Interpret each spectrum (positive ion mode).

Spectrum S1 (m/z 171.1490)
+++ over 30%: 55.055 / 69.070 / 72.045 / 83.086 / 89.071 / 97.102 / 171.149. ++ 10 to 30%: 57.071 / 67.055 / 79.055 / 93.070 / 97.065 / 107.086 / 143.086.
C9H19N2O+; most likely C9H18N2O as [M+H]+. No structure assigned. This scan alone may not settle the call. RT 8 s.
Peaks: m/z 55.055 C4H7+ (loss of C5H12N2O); m/z 57.071 C4H9+ (loss of C5H10N2O); m/z 67.055 C5H7+ (loss of C4H12N2O); m/z 69.070 C5H9+ (loss of C4H10N2O); m/z 72.045 C3H6NO+ (loss of C6H13N); m/z 79.055 C6H7+ (loss of C3H12N2O); m/z 83.086 C6H11+ (loss of C3H8N2O); m/z 89.071 C3H9N2O+ (loss of C6H10); m/z 93.070 C7H9+ (loss of C2H10N2O); m/z 97.065 C6H9O+ (loss of C3H10N2); m/z 97.102 C7H13+ (loss of C2H6N2O); m/z 107.086 C8H11+ (loss of CH8N2O); m/z 171.149 C9H19N2O+ precursor
Possible structures for C9H18N2O [M+H]+ (probability): 3-Cyclohexyl-1,1-dimethylurea, CN(C)C(=O)NC1CCCCC1: 0.46; none of these: 0.54

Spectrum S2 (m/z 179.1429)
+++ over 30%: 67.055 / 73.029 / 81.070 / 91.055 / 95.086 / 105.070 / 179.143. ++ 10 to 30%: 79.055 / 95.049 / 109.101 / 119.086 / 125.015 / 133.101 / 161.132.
The ion is C12H19O+. Possibly formed in the source. RT 10 s.
Peaks: m/z 67.055 C5H7+ (loss of C7H12O); m/z 79.055 C6H7+ (loss of C6H12O); m/z 81.070 C6H9+ (loss of C6H10O); m/z 91.055 C7H7+ (loss of C5H12O); m/z 95.049 C6H7O+ (loss of C6H12); m/z 95.086 C7H11+ (loss of C5H8O); m/z 105.070 C8H9+ (loss of C4H10O); m/z 109.101 C8H13+ (loss of C4H6O); m/z 119.086 C9H11+ (loss of C3H8O); m/z 161.132 C12H17+ (loss of H2O); m/z 179.143 C12H19O+ precursor

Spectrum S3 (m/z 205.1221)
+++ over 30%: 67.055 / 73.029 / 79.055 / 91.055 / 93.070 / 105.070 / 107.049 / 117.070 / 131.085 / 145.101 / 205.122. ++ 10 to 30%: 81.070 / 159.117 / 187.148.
Tentatively the lipid FA 13:4;O (C13H18O3, [M+H-H2O]+). RT 11 s.
Peaks: m/z 67.055 C5H7+ (loss of C8H10O2); m/z 73.029 C3H5O2+ (loss of C10H12); m/z 79.055 C6H7+ (loss of C7H10O2); m/z 81.070 C6H9+ (loss of C7H8O2); m/z 91.055 C7H7+ (loss of C6H10O2); m/z 93.070 C7H9+ (loss of C6H8O2); m/z 105.070 C8H9+ (loss of C5H8O2); m/z 107.049 C7H7O+ (loss of C6H10O); m/z 117.070 C9H9+ (loss of C4H8O2); m/z 131.085 C10H11+ (loss of C3H6O2); m/z 145.101 C11H13+ (loss of C2H4O2); m/z 159.117 C12H15+ (loss of CH2O2); m/z 205.122 C13H17O2+ precursor

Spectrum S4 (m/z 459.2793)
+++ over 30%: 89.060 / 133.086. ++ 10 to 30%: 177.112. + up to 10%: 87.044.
Likely decaethylene glycol, OCCOCCOCCOCCOCCOCCOCCOCCOCCOCCO or a close isomer (C20H42O11, [M+H]+). Likely class: Organooxygen compounds. RT 12 s.
Peaks: m/z 87.044 C4H7O2+; m/z 89.060 C4H9O2+
Possible structures for C20H42O11 [M+H]+ (probability): decaethylene glycol, OCCOCCOCCOCCOCCOCCOCCOCCOCCOCCO: 0.46; none of these: 0.54

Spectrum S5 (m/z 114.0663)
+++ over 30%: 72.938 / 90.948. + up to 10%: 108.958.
Tentative composition C4H8N3O+. Another ion of the same compound would help confirm this. Some main peaks are unassigned, so the spectrum may be mixed. RT 13 s.

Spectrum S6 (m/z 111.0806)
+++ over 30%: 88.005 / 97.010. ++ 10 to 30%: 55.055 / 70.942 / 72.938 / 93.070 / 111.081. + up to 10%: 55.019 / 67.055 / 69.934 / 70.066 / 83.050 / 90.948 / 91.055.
C7H11O+; most likely C7H10O as [M+H]+. No structure assigned. Some main peaks are unassigned, so the spectrum may be mixed. RT 14 s.

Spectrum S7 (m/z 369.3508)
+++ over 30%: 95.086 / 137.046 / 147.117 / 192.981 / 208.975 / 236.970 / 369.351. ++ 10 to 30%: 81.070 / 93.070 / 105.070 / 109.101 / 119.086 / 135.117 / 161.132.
The ion is C27H45+. RT 14 s.

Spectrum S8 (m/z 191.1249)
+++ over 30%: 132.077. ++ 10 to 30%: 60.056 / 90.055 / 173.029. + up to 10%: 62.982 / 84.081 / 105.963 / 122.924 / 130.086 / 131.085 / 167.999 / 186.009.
Unknown. RT 19 s.

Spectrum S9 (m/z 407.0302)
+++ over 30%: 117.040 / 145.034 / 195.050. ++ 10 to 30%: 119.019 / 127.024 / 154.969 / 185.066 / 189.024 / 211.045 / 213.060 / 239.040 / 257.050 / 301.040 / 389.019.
No confident match or formula. RT 23 s.

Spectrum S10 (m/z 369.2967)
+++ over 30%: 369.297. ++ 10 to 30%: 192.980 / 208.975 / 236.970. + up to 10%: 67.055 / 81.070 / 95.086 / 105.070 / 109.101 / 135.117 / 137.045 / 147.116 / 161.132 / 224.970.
Small ions: 161.132 C12H17+, 147.116 C11H15+, 135.117 C10H15+, 109.101 C8H13+, 105.070 C8H9+, 95.086 C7H11+, 81.070 C6H9+, 67.055 C5H7+. RT 23 s.

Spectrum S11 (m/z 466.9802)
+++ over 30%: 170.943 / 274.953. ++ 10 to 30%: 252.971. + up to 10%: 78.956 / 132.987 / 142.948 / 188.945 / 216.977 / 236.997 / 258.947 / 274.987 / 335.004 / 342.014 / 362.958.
Likely inorganic or metal-containing ion. RT 23 s.

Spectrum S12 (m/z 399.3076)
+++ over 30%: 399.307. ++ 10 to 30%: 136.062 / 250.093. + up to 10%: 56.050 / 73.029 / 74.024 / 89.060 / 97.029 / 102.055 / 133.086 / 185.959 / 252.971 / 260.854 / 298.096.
The ion is C21H44NaO5+. Another ion of the same compound would help confirm this. RT 24 s.

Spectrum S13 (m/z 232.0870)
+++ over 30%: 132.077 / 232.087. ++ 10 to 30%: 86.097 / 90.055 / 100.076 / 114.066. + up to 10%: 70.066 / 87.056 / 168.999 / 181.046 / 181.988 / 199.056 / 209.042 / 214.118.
Small ions: 114.066 C4H8N3O+, 90.055 C3H8NO2+, 87.056 C3H7N2O+, 86.097 C5H12N+, 70.066 C4H8N+. Commonly read as 86.097 (leucine or isoleucine immonium), though other structures fit. RT 24 s.

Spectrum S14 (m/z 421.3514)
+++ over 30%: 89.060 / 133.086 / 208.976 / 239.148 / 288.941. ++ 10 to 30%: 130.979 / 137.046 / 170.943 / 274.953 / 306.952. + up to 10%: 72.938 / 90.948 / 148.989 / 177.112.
C23H49O6+; most likely C23H48O6 as [M+H]+. No structure assigned. RT 24 s.
Peaks: m/z 239.148 C10H23O6+ (loss of C13H26)
Possible structures for C23H48O6 [M+H]+ (probability): 2-[2-[2-[2-(2-tridecoxyethoxy)ethoxy]ethoxy]ethoxy]ethanol, CCCCCCCCCCCCCOCCOCCOCCOCCOCCO: 0.14; none of these: 0.86

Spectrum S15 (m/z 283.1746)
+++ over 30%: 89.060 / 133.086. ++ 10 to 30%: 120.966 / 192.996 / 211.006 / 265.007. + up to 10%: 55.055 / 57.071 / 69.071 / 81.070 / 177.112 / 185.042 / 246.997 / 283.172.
Tentatively Hexaethylene glycol, OCCOCCOCCOCCOCCOCCO (C12H26O7, [M+H]+). RT 24 s.
Peaks: m/z 55.055 C4H7+; m/z 57.071 C4H9+; m/z 69.071 C5H9+; m/z 81.070 C6H9+; m/z 89.060 C4H9O2+ (loss of C8H18O5); m/z 283.172 C12H27O7+ precursor
Possible structures for C12H26O7 [M+H]+ (probability): Hexaethylene glycol, OCCOCCOCCOCCOCCOCCO: 0.56; COCC(O)COCCOCCOCC(O)COC: 0.04; none of these: 0.40

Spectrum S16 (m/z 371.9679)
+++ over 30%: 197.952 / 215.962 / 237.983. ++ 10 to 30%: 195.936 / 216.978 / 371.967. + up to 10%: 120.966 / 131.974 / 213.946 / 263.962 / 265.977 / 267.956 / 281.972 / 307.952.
Likely inorganic or metal-containing ion. RT 25 s.

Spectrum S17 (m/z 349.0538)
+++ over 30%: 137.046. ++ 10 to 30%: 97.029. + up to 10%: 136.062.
Tentatively Inosine-5'-monophosphate, O=c1nc[nH]c2c1ncn2C1OC(COP(=O)(O)O)C(O)C1O (C10H13N4O8P, [M+H]+). Likely class: Purine nucleotides. RT 27 s.
Peaks: m/z 97.029 C5H5O2+; m/z 137.046 C5H5N4O+
Possible structures for C10H13N4O8P [M+H]+ (probability): Inosine-5'-monophosphate, O=c1nc[nH]c2c1ncn2C1OC(COP(=O)(O)O)C(O)C1O: 0.68; none of these: 0.32

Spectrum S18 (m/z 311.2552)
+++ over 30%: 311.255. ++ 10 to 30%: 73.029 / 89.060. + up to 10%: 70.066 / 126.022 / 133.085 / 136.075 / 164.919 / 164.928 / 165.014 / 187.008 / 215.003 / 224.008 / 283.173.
Small ions: 89.060 C4H9O2+, 73.029 C3H5O2+, 70.066 C4H8N+. Commonly read as 89.060 (polyethylene glycol unit), though other structures fit. RT 28 s.

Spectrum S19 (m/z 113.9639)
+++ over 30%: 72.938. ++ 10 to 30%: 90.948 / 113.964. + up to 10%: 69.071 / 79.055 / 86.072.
Reads as iron adduct ion (FeC2H4NO+). RT 28 s.

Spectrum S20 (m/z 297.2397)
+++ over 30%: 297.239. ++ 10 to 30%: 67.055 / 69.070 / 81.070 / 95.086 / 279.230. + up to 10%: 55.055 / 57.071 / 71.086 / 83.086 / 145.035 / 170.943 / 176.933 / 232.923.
Neutral losses: H2O to 279.230. Small ions: 95.086 C7H11+, 83.086 C6H11+, 81.070 C6H9+, 71.086 C5H11+, 69.070 C5H9+, 67.055 C5H7+, 57.071 C4H9+, 55.055 C4H7+. Formula candidates: C16H34NaO3+ (score 0.15, explains 64%). RT 30 s.

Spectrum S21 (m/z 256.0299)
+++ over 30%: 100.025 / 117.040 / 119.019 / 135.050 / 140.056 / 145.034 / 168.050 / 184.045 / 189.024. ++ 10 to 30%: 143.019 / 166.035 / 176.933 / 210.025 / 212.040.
Neutral losses: CO2 to 212.040, CH2O2 to 210.025. RT 32 s.

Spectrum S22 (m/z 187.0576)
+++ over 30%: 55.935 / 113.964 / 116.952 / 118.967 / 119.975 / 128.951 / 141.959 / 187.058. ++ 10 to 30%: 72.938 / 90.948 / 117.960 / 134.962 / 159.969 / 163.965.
Likely inorganic or metal-containing ion. RT 32 s.

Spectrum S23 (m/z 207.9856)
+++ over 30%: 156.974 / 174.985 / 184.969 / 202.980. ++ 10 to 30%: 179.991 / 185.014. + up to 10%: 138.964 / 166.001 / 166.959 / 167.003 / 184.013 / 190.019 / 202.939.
Likely inorganic or metal-containing ion. RT 32 s.

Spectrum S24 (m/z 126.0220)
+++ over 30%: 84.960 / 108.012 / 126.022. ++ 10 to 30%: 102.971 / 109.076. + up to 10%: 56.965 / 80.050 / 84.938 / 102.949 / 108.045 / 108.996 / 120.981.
The ion is C2H8NO3S+. RT 34 s.

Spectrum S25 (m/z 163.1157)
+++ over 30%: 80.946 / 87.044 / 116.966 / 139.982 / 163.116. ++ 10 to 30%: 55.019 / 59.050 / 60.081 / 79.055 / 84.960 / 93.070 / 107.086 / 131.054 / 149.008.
The ion is C7H16NO3+. What was isolated is the M+1 isotope of that ion. RT 41 s.

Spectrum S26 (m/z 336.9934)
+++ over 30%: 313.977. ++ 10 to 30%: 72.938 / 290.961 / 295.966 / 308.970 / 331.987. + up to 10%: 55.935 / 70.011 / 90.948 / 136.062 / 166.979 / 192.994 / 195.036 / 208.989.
Likely inorganic or metal-containing ion. RT 42 s.

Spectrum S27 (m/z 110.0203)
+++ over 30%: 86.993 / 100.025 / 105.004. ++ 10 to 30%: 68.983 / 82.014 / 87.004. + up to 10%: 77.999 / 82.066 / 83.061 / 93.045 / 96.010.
Reads as magnesium adduct ion (MgC2H4N3O+). RT 42 s.

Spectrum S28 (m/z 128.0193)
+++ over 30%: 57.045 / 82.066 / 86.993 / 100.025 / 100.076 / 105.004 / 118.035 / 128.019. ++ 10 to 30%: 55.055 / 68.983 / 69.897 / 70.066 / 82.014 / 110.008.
Reads as magnesium adduct ion (MgC3H6NO3+). RT 44 s.

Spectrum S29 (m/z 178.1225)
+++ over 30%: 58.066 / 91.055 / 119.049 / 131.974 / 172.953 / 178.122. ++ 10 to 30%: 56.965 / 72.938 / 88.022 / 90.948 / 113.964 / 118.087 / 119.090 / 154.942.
The ion is C11H16NO+. RT 45 s.

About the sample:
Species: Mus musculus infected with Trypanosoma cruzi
Mass spectrometer: q-exactive plus
Health: chronic Chagas disease
Treatment: Trypanosoma cruzi infection
Material: left ventricle, inner wall
Project: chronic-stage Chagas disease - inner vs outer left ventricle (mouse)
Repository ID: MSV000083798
